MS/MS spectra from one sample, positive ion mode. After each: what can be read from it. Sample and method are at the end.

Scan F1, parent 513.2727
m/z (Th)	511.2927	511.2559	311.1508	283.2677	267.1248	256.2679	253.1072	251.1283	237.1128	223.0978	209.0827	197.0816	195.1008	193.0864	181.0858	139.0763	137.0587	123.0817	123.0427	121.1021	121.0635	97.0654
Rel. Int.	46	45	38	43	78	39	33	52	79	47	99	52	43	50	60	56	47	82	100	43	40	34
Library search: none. Formula: undetermined. Low-mass fragments fit 121.1021 C9H13+. Retention time: 9.7 min.

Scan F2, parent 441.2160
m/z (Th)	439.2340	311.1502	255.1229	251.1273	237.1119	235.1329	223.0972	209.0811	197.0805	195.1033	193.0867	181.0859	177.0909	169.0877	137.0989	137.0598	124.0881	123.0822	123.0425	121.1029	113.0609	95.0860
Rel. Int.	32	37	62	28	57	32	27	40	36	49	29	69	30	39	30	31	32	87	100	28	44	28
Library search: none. Formula: undetermined. Low-mass fragments fit 95.0860 C7H11+. Retention time: 10.0 min.

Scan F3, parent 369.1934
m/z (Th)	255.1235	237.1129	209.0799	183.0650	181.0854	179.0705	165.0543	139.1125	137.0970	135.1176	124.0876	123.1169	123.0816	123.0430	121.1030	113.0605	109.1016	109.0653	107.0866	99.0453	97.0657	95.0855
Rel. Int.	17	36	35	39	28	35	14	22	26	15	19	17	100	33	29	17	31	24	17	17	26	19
Tentative composition C19H29O7+. The call may need more than this one scan. Retention time: 10.4 min.
Peak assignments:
255.1235 C13H19O5+
237.1129 C13H17O4+
183.0650 C9H11O4+
181.0854 C10H13O3+
179.0705 C10H11O3+
165.0543 C9H9O3+
139.1125 C9H15O+
137.0970 C9H13O+
135.1176 C10H15+
123.1169 C9H15+
113.0605 C6H9O2+
109.1016 C8H13+
109.0653 C7H9O+
107.0866 C8H11+
99.0453 C5H7O2+
97.0657 C6H9O+
95.0855 C7H11+

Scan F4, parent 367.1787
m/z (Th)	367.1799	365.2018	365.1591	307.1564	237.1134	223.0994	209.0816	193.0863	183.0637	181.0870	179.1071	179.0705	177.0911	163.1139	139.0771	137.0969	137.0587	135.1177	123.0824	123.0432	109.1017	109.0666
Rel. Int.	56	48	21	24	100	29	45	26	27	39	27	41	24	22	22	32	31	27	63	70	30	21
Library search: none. Formula: undetermined. Neutral losses: C2H4O2 to 307.1564. Low-mass fragments fit 135.1177 C10H15+, 109.1017 C8H13+. Retention time: 9.8 min.

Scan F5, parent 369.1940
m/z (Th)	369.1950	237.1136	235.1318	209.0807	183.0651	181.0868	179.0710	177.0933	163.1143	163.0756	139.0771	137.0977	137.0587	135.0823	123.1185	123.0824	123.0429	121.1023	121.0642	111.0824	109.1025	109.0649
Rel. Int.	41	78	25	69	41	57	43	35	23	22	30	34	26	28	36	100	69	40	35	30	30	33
Tentative composition C19H29O7+. The call may need more than this one scan. Retention time: 9.8 min.
Peak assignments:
369.1950 C19H29O7+ (precursor)
237.1136 C13H17O4+
235.1318 C14H19O3+
183.0651 C9H11O4+
181.0868 C10H13O3+
179.0710 C10H11O3+
163.0756 C10H11O2+
139.0771 C8H11O2+
137.0977 C9H13O+
137.0587 C8H9O2+
123.1185 C9H15+
121.1023 C9H13+
121.0642 C8H9O+
109.1025 C8H13+
109.0649 C7H9O+

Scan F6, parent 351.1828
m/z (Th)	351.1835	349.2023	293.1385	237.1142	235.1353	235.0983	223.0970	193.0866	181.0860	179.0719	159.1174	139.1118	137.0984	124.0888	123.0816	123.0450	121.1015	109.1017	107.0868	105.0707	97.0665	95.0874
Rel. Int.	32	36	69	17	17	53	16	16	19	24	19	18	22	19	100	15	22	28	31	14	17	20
Tentative composition C19H27O6+. The call may need more than this one scan. Retention time: 10.2 min.
Peak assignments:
351.1835 C19H27O6+ (precursor)
293.1385 C16H21O5+
237.1142 C13H17O4+
235.1353 C14H19O3+
235.0983 C13H15O4+
223.0970 C12H15O4+
193.0866 C11H13O3+
181.0860 C10H13O3+
179.0719 C10H11O3+
159.1174 C12H15+
139.1118 C9H15O+
121.1015 C9H13+
109.1017 C8H13+
107.0868 C8H11+
105.0707 C8H9+

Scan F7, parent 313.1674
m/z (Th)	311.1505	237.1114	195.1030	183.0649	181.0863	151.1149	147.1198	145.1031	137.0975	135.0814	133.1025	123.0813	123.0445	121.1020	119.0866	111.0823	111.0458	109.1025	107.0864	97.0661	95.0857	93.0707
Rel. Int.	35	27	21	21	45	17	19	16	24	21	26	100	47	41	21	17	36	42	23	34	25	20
Tentative composition C16H25O6+. The call may need more than this one scan. Retention time: 10.0 min.
Peak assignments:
237.1114 C13H17O4+
195.1030 C11H15O3+
183.0649 C9H11O4+
181.0863 C10H13O3+
137.0975 C9H13O+
135.0814 C9H11O+
133.1025 C10H13+
121.1020 C9H13+
119.0866 C9H11+
109.1025 C8H13+
107.0864 C8H11+
97.0661 C6H9O+
95.0857 C7H11+
93.0707 C7H9+

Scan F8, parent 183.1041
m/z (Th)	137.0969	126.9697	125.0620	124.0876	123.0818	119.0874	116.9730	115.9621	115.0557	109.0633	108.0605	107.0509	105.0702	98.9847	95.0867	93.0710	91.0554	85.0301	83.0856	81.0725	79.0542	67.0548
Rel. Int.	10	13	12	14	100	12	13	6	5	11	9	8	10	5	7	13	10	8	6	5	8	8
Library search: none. Formula: undetermined. Neutral losses: CH2O2 + H2O to 119.0874. Low-mass fragments fit 105.0702 C8H9+, 95.0867 C7H11+, 93.0710 C7H9+, 85.0301 C4H5O2+, 67.0548 C5H7+. Retention time: 10.0 min.

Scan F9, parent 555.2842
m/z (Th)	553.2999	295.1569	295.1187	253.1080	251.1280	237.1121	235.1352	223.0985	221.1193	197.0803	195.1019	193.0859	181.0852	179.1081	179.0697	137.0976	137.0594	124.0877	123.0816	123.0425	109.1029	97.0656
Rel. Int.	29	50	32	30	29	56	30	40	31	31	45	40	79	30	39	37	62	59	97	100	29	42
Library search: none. Formula: undetermined. Low-mass fragments fit 137.0976 C9H13O+, 109.1029 C8H13+. Retention time: 10.3 min.

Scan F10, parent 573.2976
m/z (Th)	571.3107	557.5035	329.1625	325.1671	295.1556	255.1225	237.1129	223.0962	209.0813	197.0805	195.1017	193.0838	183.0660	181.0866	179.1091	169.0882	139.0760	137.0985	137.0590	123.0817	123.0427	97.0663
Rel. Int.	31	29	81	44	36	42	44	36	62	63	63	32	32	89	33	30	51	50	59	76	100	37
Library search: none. Formula: undetermined. Low-mass fragments fit 97.0663 C6H9O+. Retention time: 10.1 min.

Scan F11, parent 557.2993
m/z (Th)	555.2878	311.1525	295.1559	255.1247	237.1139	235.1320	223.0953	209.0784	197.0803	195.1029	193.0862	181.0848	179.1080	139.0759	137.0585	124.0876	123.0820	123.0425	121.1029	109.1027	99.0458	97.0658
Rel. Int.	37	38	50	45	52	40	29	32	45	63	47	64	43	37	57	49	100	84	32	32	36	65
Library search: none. Formula candidates: C25H49O11S+ 0.15. Low-mass fragments fit 109.1027 C8H13+. Retention time: 10.2 min.

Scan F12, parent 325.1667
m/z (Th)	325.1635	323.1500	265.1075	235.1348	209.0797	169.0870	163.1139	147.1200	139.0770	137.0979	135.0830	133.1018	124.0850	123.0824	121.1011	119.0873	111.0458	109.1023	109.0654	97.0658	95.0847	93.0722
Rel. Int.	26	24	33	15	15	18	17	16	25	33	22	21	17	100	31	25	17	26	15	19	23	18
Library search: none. Formula: undetermined. Neutral losses: C6H10O5 to 163.1139. Low-mass fragments fit 133.1018 C10H13+, 111.0458 C6H7O2+, 109.1023 C8H13+. Retention time: 10.2 min.

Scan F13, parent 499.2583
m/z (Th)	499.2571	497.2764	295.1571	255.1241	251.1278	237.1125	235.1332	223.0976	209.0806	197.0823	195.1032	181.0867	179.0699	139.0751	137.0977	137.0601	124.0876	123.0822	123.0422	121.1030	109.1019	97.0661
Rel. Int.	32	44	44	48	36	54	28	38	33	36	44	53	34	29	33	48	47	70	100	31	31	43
Tentative composition C23H40NaO10+. Retention time: 10.1 min.
Peak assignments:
499.2571 C23H40NaO10+ (precursor)
295.1571 C16H23O5+
255.1241 C13H19O5+
237.1125 C13H17O4+
235.1332 C14H19O3+
223.0976 C12H15O4+
197.0823 C10H13O4+
195.1032 C11H15O3+
181.0867 C10H13O3+
179.0699 C10H11O3+
139.0751 C8H11O2+
137.0977 C9H13O+
137.0601 C8H9O2+
109.1019 C8H13+
97.0661 C6H9O+

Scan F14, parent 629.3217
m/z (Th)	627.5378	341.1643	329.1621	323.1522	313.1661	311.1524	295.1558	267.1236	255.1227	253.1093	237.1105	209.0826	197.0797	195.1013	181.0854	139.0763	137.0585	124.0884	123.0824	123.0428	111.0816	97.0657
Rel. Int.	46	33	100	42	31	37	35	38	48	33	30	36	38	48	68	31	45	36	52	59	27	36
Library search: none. Formula: undetermined. Retention time: 10.3 min.

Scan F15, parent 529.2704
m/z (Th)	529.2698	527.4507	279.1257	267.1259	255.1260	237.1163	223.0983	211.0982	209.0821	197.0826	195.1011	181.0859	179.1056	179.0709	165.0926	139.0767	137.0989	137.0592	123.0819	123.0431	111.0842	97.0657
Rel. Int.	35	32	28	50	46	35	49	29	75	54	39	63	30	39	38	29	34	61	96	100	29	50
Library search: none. Formula: undetermined. Retention time: 9.8 min.

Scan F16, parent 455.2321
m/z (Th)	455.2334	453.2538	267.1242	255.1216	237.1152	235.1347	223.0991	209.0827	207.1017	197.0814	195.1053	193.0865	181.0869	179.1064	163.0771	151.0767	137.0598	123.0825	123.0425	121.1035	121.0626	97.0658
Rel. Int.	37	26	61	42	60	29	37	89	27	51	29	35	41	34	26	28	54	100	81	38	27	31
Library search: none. Formula: undetermined. Retention time: 9.8 min.

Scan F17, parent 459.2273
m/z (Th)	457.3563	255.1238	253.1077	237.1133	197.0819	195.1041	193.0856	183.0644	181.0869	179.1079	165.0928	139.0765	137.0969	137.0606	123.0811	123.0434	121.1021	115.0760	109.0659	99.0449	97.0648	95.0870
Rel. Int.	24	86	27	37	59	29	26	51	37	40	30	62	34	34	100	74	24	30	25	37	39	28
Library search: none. Formula candidates: C28H31N2O4+ 0.25. Low-mass fragments fit 121.1021 C9H13+, 95.0870 C7H11+. Retention time: 10.1 min.

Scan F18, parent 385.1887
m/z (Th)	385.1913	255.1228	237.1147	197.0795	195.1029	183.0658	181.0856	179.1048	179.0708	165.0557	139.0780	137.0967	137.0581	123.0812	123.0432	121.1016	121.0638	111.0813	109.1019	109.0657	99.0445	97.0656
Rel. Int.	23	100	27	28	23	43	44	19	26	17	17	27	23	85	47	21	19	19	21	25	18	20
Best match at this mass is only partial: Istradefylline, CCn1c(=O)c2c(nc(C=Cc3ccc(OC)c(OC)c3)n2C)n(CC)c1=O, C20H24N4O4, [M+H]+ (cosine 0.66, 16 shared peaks). Formula candidates: C19H29O8+ 0.11; C20H25N4O4+ 0.09. Low-mass fragments fit 121.1016 C9H13+, 109.1019 C8H13+. Retention time: 9.9 min.

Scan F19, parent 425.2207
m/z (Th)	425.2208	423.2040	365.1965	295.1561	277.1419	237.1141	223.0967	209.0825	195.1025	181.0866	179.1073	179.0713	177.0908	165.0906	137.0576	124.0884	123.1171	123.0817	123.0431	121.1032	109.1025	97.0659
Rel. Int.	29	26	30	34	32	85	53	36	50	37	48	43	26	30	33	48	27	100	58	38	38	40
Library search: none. Formula candidates: C22H33O8+ 0.08. Neutral losses: C2H4O2 to 365.1965. Low-mass fragments fit 123.1171 C9H15+, 109.1025 C8H13+. Retention time: 10.0 min.

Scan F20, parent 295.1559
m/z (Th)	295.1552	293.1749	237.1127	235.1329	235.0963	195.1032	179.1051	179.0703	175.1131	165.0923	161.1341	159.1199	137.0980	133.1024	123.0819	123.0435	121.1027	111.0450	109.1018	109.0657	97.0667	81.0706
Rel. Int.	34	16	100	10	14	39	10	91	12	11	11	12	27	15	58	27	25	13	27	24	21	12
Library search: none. Formula candidates: C16H23O5+ 0.20. Neutral losses: C2H4O2 to 235.1329, C6H10O5 to 133.1024. Low-mass fragments fit 121.1027 C9H13+, 109.1018 C8H13+, 81.0706 C6H9+. Retention time: 9.9 min.

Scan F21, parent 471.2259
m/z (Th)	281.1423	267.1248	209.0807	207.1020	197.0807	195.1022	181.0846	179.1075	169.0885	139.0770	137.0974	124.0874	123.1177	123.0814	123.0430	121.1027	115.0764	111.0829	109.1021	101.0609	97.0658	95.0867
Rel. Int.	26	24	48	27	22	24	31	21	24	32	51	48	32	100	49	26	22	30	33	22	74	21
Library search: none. Formula: undetermined. Low-mass fragments fit 137.0974 C9H13O+, 123.1177 C9H15+, 121.1027 C9H13+, 109.1021 C8H13+, 95.0867 C7H11+. Retention time: 10.3 min.

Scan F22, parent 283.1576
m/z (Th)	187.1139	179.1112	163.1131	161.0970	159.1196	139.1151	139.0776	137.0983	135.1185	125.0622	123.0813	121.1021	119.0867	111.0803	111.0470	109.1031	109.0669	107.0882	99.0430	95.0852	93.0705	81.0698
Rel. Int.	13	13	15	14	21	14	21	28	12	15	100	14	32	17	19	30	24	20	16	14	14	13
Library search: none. Formula: undetermined. Neutral losses: C6H10O4 to 137.0983. Low-mass fragments fit 135.1185 C10H15+, 121.1021 C9H13+, 93.0705 C7H9+. Retention time: 10.1 min.

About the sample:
Source: Homo sapiens
Mass spectrometer: maXis
Sample: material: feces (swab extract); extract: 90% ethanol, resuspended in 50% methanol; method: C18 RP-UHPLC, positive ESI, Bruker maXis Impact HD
Title: feeding study
